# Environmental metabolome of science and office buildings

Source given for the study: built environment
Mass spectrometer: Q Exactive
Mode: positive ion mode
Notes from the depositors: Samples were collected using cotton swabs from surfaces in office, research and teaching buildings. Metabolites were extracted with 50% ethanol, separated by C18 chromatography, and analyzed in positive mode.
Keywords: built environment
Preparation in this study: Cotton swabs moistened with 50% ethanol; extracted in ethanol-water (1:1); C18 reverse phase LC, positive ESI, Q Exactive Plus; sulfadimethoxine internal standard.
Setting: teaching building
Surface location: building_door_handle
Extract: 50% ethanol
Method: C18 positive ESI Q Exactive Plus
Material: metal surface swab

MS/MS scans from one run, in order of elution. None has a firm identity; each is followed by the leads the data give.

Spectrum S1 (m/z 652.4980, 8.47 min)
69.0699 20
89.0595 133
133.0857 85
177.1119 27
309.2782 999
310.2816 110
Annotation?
Tentatively CCCCCCCCC=CCCCCCCCC(=O)OCCOCCOCCOCCOCCOCCOCCOCCO or a related isomer (C34H66O10, [M+NH4]+). Class: Fatty Acyls.
Candidates for C34H66O10 [M+NH4]+, with the chance of each: 0.59 CCCCCCCCC=CCCCCCCCC(=O)OCCOCCOCCOCCOCCOCCOCCOCCO; 0.41 something else

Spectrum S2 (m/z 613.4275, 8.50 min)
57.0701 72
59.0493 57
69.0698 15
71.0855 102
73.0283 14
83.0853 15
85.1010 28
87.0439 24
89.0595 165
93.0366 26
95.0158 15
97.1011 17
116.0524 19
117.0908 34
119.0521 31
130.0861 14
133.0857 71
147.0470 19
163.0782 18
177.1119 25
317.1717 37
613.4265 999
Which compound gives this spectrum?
Ion C32H62NaO9+, likely [M+Na]+ of C32H62O9; structure open. Class: Fatty Acyls. This ion alone may not settle the call.

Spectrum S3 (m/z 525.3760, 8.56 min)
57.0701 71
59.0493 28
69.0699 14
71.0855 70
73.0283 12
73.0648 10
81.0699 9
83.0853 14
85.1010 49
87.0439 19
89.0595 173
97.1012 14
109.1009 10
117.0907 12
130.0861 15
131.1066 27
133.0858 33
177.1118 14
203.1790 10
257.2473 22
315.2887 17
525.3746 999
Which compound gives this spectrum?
Tentative composition C28H54NaO7+. This ion alone may not settle the call.

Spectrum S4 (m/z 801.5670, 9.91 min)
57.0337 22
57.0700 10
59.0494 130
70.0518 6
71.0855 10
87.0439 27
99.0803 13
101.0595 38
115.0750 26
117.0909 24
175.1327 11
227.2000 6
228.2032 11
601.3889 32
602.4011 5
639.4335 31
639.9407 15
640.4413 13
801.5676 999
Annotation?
Ion C42H82NaO12+, likely [M+Na]+ of C42H82O12; structure open. This ion alone may not settle the call.

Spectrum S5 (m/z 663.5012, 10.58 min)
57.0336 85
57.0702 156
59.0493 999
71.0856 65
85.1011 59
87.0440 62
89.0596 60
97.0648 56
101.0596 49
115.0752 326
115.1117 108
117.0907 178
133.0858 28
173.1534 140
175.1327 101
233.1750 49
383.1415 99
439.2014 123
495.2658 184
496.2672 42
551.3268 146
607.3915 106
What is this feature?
Small ions: 173.1534 C10H21O2+, 117.0907 C6H13O2+, 115.1117 C7H15O+, 115.0752 C6H11O2+, 71.0856 C5H11+, 59.0493 C3H7O+, 57.0702 C4H9+, 57.0336 C3H5O+. Formula candidates: C36H71O10+ 0.16.

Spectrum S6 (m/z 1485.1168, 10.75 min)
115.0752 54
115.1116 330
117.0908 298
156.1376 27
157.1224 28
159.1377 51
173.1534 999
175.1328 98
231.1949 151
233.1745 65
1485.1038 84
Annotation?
Small ions: 173.1534 C10H21O2+, 159.1377 C9H19O2+, 117.0908 C6H13O2+, 115.1116 C7H15O+, 115.0752 C6H11O2+.
